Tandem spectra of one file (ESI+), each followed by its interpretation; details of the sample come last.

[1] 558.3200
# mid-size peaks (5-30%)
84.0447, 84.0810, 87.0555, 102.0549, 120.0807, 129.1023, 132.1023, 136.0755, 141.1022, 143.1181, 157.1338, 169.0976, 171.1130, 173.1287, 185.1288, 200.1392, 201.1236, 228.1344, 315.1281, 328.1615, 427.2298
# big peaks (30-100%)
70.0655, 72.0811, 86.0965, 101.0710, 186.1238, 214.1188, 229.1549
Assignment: Low-mass fragments fit 132.1023 C6H14NO2+, 120.0807 C8H10N+, 102.0549 C4H8NO2+, 101.0710 C4H9N2O+, 87.0555 C3H7N2O+, 86.0965 C5H12N+, 84.0810 C5H10N+, 84.0447 C4H6NO+, 72.0811 C4H10N+, 70.0655 C4H8N+. Commonly read as 86.0965 (leucine or isoleucine immonium), 84.0810 (lysine or pipecolate immonium), 84.0447 (glutamate or glutamine fragment), though other structures fit. Formula: undetermined. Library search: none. It comes off at 2.3 min.

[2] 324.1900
# small peaks (0-5%)
81.0702 [C6H9+], 95.0855 [C7H11+], 168.0656 [C8H10NO3+ loss of C6H17N2NaO], 182.0814 [C9H12NO3+ loss of C5H15N2NaO], 192.0652, 212.1097
# mid-size peaks (5-30%)
70.0655 [C4H8N+], 72.0811 [C4H10N+], 84.0809 [C5H10N+], 86.0966 [C5H12N+], 88.0394 [C3H6NO2+], 98.0602 [C5H8NO+], 120.0810 [C8H10N+], 121.0647 [C8H9O+], 122.0599 [C7H8NO+], 129.1025 [C6H13N2O+ loss of C8H14NNaO3], 132.1020 [C6H14NO2+ loss of C8H13N2NaO2], 138.0915 [C8H12NO+ loss of C6H15N2NaO3], 144.0655 [C6H10NO3+ loss of C8H17N2NaO], 146.0604 [C9H8NO+ loss of C5H19N2NaO3], 150.0552 [C8H8NO2+ loss of C6H19N2NaO2], 154.0841 [C6H13NNaO2+ loss of C8H14N2O2], 164.0704 [C9H10NO2+ loss of C5H17N2NaO2], 166.0865 [C9H12NO2+ loss of C5H15N2NaO2], 198.1119 [C10H16NO3+ loss of C4H11N2NaO], 289.1534
# big peaks (30-100%)
211.1055 [C8H16N2NaO3+ loss of C6H11NO], 324.1890 [C14H27N3NaO4+ precursor]
Assignment: Tentative composition C14H27N3NaO4+. Confidence 0.55. It comes off at 2.3 min.

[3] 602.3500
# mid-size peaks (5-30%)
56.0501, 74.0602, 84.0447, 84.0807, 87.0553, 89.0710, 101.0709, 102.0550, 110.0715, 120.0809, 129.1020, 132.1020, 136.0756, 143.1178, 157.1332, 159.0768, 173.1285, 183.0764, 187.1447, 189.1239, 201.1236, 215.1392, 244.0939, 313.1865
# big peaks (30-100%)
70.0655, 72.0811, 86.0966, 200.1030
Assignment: Low-mass fragments fit 120.0809 C8H10N+, 102.0550 C4H8NO2+, 101.0709 C4H9N2O+, 89.0710 C3H9N2O+, 87.0553 C3H7N2O+, 86.0966 C5H12N+, 84.0807 C5H10N+, 84.0447 C4H6NO+, 74.0602 C3H8NO+, 72.0811 C4H10N+, 70.0655 C4H8N+, 56.0501 C3H6N+. Commonly read as 86.0966 (leucine or isoleucine immonium), 70.0655 (proline immonium), though other structures fit. Formula: undetermined. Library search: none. It comes off at 2.3 min.

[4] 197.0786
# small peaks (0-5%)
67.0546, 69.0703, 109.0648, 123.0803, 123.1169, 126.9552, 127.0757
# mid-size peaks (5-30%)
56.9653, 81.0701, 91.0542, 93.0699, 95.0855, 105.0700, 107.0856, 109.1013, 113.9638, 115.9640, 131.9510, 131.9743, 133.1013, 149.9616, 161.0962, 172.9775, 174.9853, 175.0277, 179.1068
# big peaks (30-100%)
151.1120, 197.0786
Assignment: C8H14NaO4+; most likely C8H14O4 as [M+Na]+. No structure assigned. It comes off at 2.3 min.

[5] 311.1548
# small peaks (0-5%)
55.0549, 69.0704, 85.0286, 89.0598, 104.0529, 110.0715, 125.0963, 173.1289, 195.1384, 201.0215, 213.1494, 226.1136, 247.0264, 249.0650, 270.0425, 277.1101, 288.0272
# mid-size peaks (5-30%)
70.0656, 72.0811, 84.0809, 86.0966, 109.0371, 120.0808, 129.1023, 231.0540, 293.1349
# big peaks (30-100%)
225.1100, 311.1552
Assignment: Low-mass fragments fit 120.0808 C8H10N+, 89.0598 C4H9O2+, 86.0966 C5H12N+, 85.0286 C4H5O2+, 84.0809 C5H10N+, 72.0811 C4H10N+, 70.0656 C4H8N+, 69.0704 C5H9+, 55.0549 C4H7+. Commonly read as 120.0808 (phenylalanine immonium), 86.0966 (leucine or isoleucine immonium), 84.0809 (lysine or pipecolate immonium), though other structures fit. Formula: undetermined. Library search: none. It comes off at 2.3 min.

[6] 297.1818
# small peaks (0-5%)
67.0547, 69.0704, 70.0655, 71.0495, 71.0858, 72.0812, 84.0809, 95.0605, 95.0857, 99.0805, 120.0809 [C8H10N+ loss of C7H15NO4], 129.1021, 136.0758, 141.1273 [C9H17O+ loss of C6H8N2O3], 152.0821, 168.1020, 180.1024, 200.1177
# mid-size peaks (5-30%)
81.0701 [C6H9+], 86.0966 [C5H12N+], 121.0397 [C6H5N2O+ loss of C9H20O3], 140.0539
# big peaks (30-100%)
139.0502 [C6H7N2O2+ loss of C9H18O2], 297.1810 [C15H25N2O4+ precursor]
Assignment: Tentative composition C15H25N2O4+. This spectrum alone may not be enough to confirm it. Confidence 0.61. It comes off at 2.3 min.

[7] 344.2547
# small peaks (0-5%)
132.1020, 199.1805, 214.1632, 230.1582
# mid-size peaks (5-30%)
70.0655 [C4H8N+], 87.0998, 186.1684, 213.1599 [C11H21N2O2+ loss of C6H13NO2], 245.1858 [C12H25N2O3+ loss of C5H9NO]
# big peaks (30-100%)
72.0811 [C4H10N+], 86.0966 [C5H12N+], 185.1649 [C10H21N2O+ loss of C7H13NO3]
Assignment: [M+H]+ of C17H33N3O4; a weak lead is Val-Leu-Ile, CCC(C)C(NC(=O)C(CC(C)C)NC(=O)C(N)C(C)C)C(=O)O or something close to it. Class: Polypeptides. Confidence 0.52. It comes off at 2.3 min.
Structure candidates for C17H33N3O4 [M+H]+, most likely first: 6% Val-Ile-Ile, CCC(C)C(NC(=O)C(NC(=O)C(N)C(C)C)C(C)CC)C(=O)O | 4% Val-Ile-Leu, CCC(C)C(NC(=O)C(N)C(C)C)C(=O)NC(CC(C)C)C(=O)O | 3% Val-Leu-Ile, CCC(C)C(NC(=O)C(CC(C)C)NC(=O)C(N)C(C)C)C(=O)O | 87% something else

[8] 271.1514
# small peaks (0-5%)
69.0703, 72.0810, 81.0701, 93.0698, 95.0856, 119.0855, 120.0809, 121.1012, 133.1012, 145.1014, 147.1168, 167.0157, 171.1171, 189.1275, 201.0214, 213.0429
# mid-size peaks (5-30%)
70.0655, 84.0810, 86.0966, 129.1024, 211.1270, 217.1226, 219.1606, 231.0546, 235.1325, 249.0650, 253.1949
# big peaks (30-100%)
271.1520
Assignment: Low-mass fragments fit 171.1171 C13H15+, 147.1168 C11H15+, 145.1014 C11H13+, 133.1012 C10H13+, 121.1012 C9H13+, 120.0809 C8H10N+, 119.0855 C9H11+, 95.0856 C7H11+, 93.0698 C7H9+, 86.0966 C5H12N+, 84.0810 C5H10N+, 81.0701 C6H9+, 72.0810 C4H10N+, 70.0655 C4H8N+, 69.0703 C5H9+. Commonly read as 120.0809 (phenylalanine immonium), 86.0966 (leucine or isoleucine immonium), 84.0810 (lysine or pipecolate immonium), though other structures fit. Formula: undetermined. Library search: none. It comes off at 2.3 min.

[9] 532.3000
# mid-size peaks (5-30%)
56.0501 [C3H6N+], 74.0604 [C3H8NO+], 84.0446 [C4H6NO+], 84.0808 [C5H10N+], 87.0554 [C3H7N2O+], 101.0710 [C4H9N2O+], 104.0528, 110.0711 [C5H8N3+], 120.0807 [C8H10N+], 129.1023 [C6H13N2O+], 132.1019 [C6H14NO2+], 136.0759 [C8H10NO+], 143.1176 [C7H15N2O+], 157.0974 [C7H13N2O2+], 169.1337 [C9H17N2O+], 173.0921 [C7H13N2O3+], 173.1284 [C8H17N2O2+], 187.1441 [C9H19N2O2+], 200.1395 [C9H18N3O2+], 201.1235 [C9H17N2O3+], 215.1389 [C10H19N2O3+], 223.1078 [C11H15N2O3+], 229.1550 [C11H21N2O3+], 247.1115 [C18H15O+]
# big peaks (30-100%)
70.0655 [C4H8N+], 72.0811 [C4H10N+], 86.0965 [C5H12N+], 263.1390 [C14H19N2O3+]
Assignment: Tentative composition C23H42N5O9+. Confidence 0.61. It comes off at 2.3 min.

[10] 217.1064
# small peaks (0-5%)
84.0809, 85.0651 [C5H9O+ loss of C5H8O4], 127.0758, 147.0656 [C6H11O4+ loss of C4H6O], 157.0865, 158.1541, 182.0893
# mid-size peaks (5-30%)
55.0548 [C4H7+ loss of C6H10O5], 83.0493 [C5H7O+ loss of C5H10O4], 83.0858 [C6H11+ loss of C4H6O5], 89.0598 [C4H9O2+ loss of C6H8O3], 93.0700 [C7H9+ loss of C3H8O5], 101.0597 [C5H9O2+ loss of C5H8O3], 107.0855 [C8H11+ loss of C2H6O5], 111.0805 [C7H11O+ loss of C3H6O4], 112.0472, 129.0546 [C6H9O3+ loss of C4H8O2], 129.0910 [C7H13O2+ loss of C3H4O3], 135.0805 [C9H11O+ loss of CH6O4], 153.0911 [C9H13O2+ loss of CH2O2 + H2O], 156.0739, 174.0844, 181.0860 [C10H13O3+ loss of 2 H2O], 199.0967 [C10H15O4+ loss of H2O]
# big peaks (30-100%)
111.0441 [C6H7O2+ loss of C4H10O3], 155.0703 [C8H11O3+ loss of C2H6O2], 173.0810 [C8H13O4+ loss of C2H4O], 217.1071 [C10H17O5+ precursor]
Assignment: [M+H]+ of C10H16O5; a weak lead is Lactone G (AA-DEG), O=C1CCCCC(=O)OCCOCCO1 or something close to it. Confidence 0.61. It comes off at 2.4 min.
Structure candidates for C10H16O5 [M+H]+, most likely first: 49% Lactone G (AA-DEG), O=C1CCCCC(=O)OCCOCCO1 | 51% something else

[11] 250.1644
# mid-size peaks (5-30%)
93.0699 [C7H9+ loss of C4H15NO5], 97.0649 [C6H9O+ loss of C5H15NO4], 107.0491 [C7H7O+ loss of C4H17NO4], 119.0856 [C9H11+ loss of C2H13NO5], 120.0807 [C8H10N+ loss of C3H14O5], 133.1010 [C10H13+ loss of CH11NO5], 145.1016, 165.1024, 185.1172 [C10H17O3+ loss of CH7NO2], 187.1114, 232.0469
# big peaks (30-100%)
59.0497 [C3H7O+ loss of C8H17NO4], 79.0546 [C6H7+ loss of C5H17NO5], 81.0701 [C6H9+ loss of C5H15NO5], 86.0967 [C5H12N+ loss of C6H12O5], 87.0441 [C4H7O2+ loss of C7H17NO3], 95.0855 [C7H11+ loss of C4H13NO5], 107.0855 [C8H11+ loss of C3H13NO5], 121.1011 [C9H13+ loss of C2H11NO5], 131.0856 [C10H11+ loss of CH13NO5], 149.0961 [C10H13O+ loss of CH11NO4], 161.0962 [C11H13O+ loss of H11NO4], 165.1385, 167.1066 [C10H15O2+ loss of CH9NO3], 207.1134, 208.1170, 215.1076, 233.1163
Assignment: Tentative composition C11H24NO5+. Another ion of the same compound would help confirm this. Confidence 0.87. It comes off at 2.4 min.

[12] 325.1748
# small peaks (0-5%)
55.0547, 83.0857 [C6H11+], 86.0966
# mid-size peaks (5-30%)
126.0913 [C7H12NO+ loss of C9H13NO4], 136.0757 [C8H10NO+ loss of C8H15NO4], 165.0742, 183.0847
# big peaks (30-100%)
164.0707 [C9H10NO2+ loss of C7H15NO3], 182.0812 [C9H12NO3+ loss of C7H13NO2]
Assignment: Tentative composition C16H25N2O5+. This spectrum alone may not be enough to confirm it. Confidence 0.65. It comes off at 2.4 min.

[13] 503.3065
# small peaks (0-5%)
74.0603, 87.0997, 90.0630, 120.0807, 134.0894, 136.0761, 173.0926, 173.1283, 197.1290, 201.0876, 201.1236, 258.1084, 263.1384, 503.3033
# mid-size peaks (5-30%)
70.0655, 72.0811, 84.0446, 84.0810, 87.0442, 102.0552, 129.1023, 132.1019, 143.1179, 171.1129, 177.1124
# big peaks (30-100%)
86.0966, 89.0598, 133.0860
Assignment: Low-mass fragments fit 102.0552 C4H8NO2+, 89.0598 C4H9O2+, 87.0442 C4H7O2+, 86.0966 C5H12N+, 84.0810 C5H10N+, 84.0446 C4H6NO+, 72.0811 C4H10N+, 70.0655 C4H8N+. Commonly read as 89.0598 (polyethylene glycol unit), 86.0966 (leucine or isoleucine immonium), 70.0655 (proline immonium), though other structures fit. Formula: undetermined. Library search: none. It comes off at 2.4 min.

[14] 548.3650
# small peaks (0-5%)
56.0500
# mid-size peaks (5-30%)
74.0603, 84.0447, 84.0809, 87.0443 [C4H7O2+], 87.0554, 87.1001, 101.0709, 102.0549, 104.0527, 110.0714, 120.0808, 127.0866, 129.1023, 136.0757, 143.1178, 155.0814, 169.1327, 177.1122 [C8H17O4+], 201.1230, 247.1117 [C18H15O+], 347.1579, 503.3057 [C22H47O12+ loss of C2H7N]
# big peaks (30-100%)
70.0655, 72.0811, 86.0966, 89.0598 [C4H9O2+], 133.0860 [C6H13O3+]
Assignment: Tentative composition C24H54NO12+. Class: Organooxygen compounds. This scan alone may not settle the call. Confidence 0.82. It comes off at 2.4 min.

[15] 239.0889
# small peaks (0-5%)
59.0496, 84.0809, 87.0443, 105.0335, 163.0753, 211.0754
# mid-size peaks (5-30%)
89.0599 [C4H9O2+ loss of C6H7NaO3], 196.1027, 239.0879 [C10H16NaO5+ precursor]
# big peaks (30-100%)
195.0993 [C9H16NaO3+ loss of CO2]
Assignment: C10H16NaO5+; most likely C10H16O5 as [M+Na]+. No structure assigned. Confidence 0.86. It comes off at 2.4 min.

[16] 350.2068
# small peaks (0-5%)
69.0703, 72.0811 [C4H10N+], 81.0701, 95.0855 [C7H11+], 107.0853, 119.0852, 121.0650, 129.1021 [C6H13N2O+], 132.1021, 147.1169, 158.1376, 159.1172, 186.1317, 219.1133, 269.1902, 313.2155, 315.1959, 333.2062
# mid-size peaks (5-30%)
70.0655 [C4H8N+], 84.0810 [C5H10N+], 87.1000, 166.0864 [C9H12NO2+ loss of C9H16N2O2], 185.1286 [C9H17N2O2+ loss of C9H11NO2], 191.1181 [C11H15N2O+ loss of C7H13NO3], 237.1237 [C12H17N2O3+ loss of C6H11NO]
# big peaks (30-100%)
86.0966 [C5H12N+], 120.0809 [C8H10N+], 157.1337 [C8H17N2O+ loss of C10H11NO3]
Assignment: C18H28N3O4+; most likely C18H27N3O4 as [M+H]+. No structure assigned. Class: Polypeptides. Confidence 0.98. It comes off at 2.4 min.
Structure candidates for C18H27N3O4 [M+H]+, most likely first: 8% Ala-Ile-Phe, CCC(C)C(NC(=O)C(C)N)C(=O)NC(Cc1ccccc1)C(=O)O | 5% Leu-Ala-Phe, CC(C)CC(N)C(=O)NC(C)C(=O)NC(Cc1ccccc1)C(=O)O | 87% something else

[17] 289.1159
# mid-size peaks (5-30%)
61.0403, 69.0705 [C5H9+], 70.0655 [C4H8N+], 72.0813 [C4H10N+], 81.0702 [C6H9+], 84.0809 [C5H10N+], 86.0966 [C5H12N+], 90.9770, 93.0703 [C7H9+ loss of C6H9N2NaO4], 105.0703 [C8H9+ loss of C5H9N2NaO4], 107.0860 [C8H11+ loss of C5H7N2NaO4], 119.0862 [C9H11+ loss of C4H7N2NaO4], 120.0807 [C8H10N+ loss of C5H8NNaO4], 121.1014 [C9H13+ loss of C4H5N2NaO4], 126.0920 [C7H12NO+ loss of C6H6NNaO3], 131.0860 [C10H11+ loss of C3H7N2NaO4], 133.1018 [C10H13+ loss of C3H5N2NaO4], 147.1174 [C11H15+ loss of C2H3N2NaO4], 157.1017 [C12H13+ loss of CH5N2NaO4], 193.1230 [C12H17O2+ loss of CHN2NaO2], 194.1185 [C11H16NO2+ loss of C2H2NNaO2], 202.0862 [C12H12NO2+ loss of CH6NNaO2], 210.1506, 211.1342, 253.1967, 270.2071, 271.2073
# big peaks (30-100%)
289.1172 [C13H18N2NaO4+ precursor]
Assignment: C13H18N2NaO4+; most likely C13H18N2O4 as [M+Na]+. No structure assigned. Another ion of the same compound would help confirm this. Confidence 0.79. It comes off at 2.4 min.

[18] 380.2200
# small peaks (0-5%)
56.0501 [C3H6N+], 69.0703 [C5H9+], 84.0446, 87.0998, 104.0530, 110.0712 [C5H8N3+], 132.1019, 136.0763 [C8H10NO+], 152.1076 [C9H14NO+], 169.1340, 188.1470, 216.1426, 221.1289, 260.1861, 268.1360
# mid-size peaks (5-30%)
70.0655 [C4H8N+], 72.0811 [C4H10N+], 74.0604 [C3H8NO+], 84.0810 [C5H10N+], 120.0809 [C8H10N+], 129.1021 [C6H13N2O+], 142.1228 [C8H16NO+], 166.0865 [C9H12NO2+], 230.1754 [C12H24NO3+ loss of C7H6N2O2], 267.1340 [C13H19N2O4+ loss of C6H11NO]
# big peaks (30-100%)
86.0966 [C5H12N+], 187.1443 [C9H19N2O2+ loss of C10H11NO3], 215.1393 [C10H19N2O3+ loss of C9H11NO2]
Assignment: [M+H]+ of C19H29N3O5; a weak lead is Ile-Thr-Phe, CCC(C)C(N)C(=O)NC(C(=O)NC(Cc1ccccc1)C(=O)O)C(C)O or something close to it. Class: Polypeptides. Confidence 0.56. It comes off at 2.4 min.
Structure candidates for C19H29N3O5 [M+H]+, most likely first: 56% Ile-Thr-Phe, CCC(C)C(N)C(=O)NC(C(=O)NC(Cc1ccccc1)C(=O)O)C(C)O | 8% Leu-Thr-Phe, CC(C)CC(N)C(=O)NC(C(=O)NC(Cc1ccccc1)C(=O)O)C(C)O | 36% something else

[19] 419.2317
# small peaks (0-5%)
57.0704 [C4H9+], 71.0688, 116.0707, 143.1181 [C7H15N2O+], 157.0977, 166.0857 [C9H12NO2+], 203.1211, 419.2351
# mid-size peaks (5-30%)
56.0499 [C3H6N+], 71.0859 [C5H11+], 74.0603 [C3H8NO+], 84.0446 [C4H6NO+], 84.0809 [C5H10N+], 85.1013 [C6H13+], 104.0529, 110.0713 [C5H8N3+], 120.0809 [C8H10N+], 132.1017 [C6H14NO2+], 136.0757 [C8H10NO+], 149.0235 [C8H5O3+], 187.1075 [C8H15N2O3+], 264.1424, 270.1282 [C20H16N+ loss of CH15N3O5]
# big peaks (30-100%)
70.0655 [C4H8N+], 72.0811 [C4H10N+], 86.0966 [C5H12N+], 129.1022 [C6H13N2O+], 263.1390 [C14H19N2O3+ loss of C7H12N2O2]
Assignment: Tentative composition C21H31N4O5+. Confidence 0.68. It comes off at 2.4 min.
Structure candidates for C21H30N4O5 [M+H]+, most likely first: 20% CC(C)C(NC(=O)CN)C(=O)N1CCCC1C(=O)NC(Cc1ccccc1)C(=O)O (in silico) | 80% something else

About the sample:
Sample origin: Rattus norvegicus
MS platform: Q Exactive
Study design: Fecal metabolomics of male Sprague Dawley rats fed a control diet or a prebiotic diet (galactooligosaccharides and polydextrose) over several weeks. Samples were collected at two research sites, alongside environmental and blank controls.
This injection: material: feces
Project: ONR RatStudy
Repository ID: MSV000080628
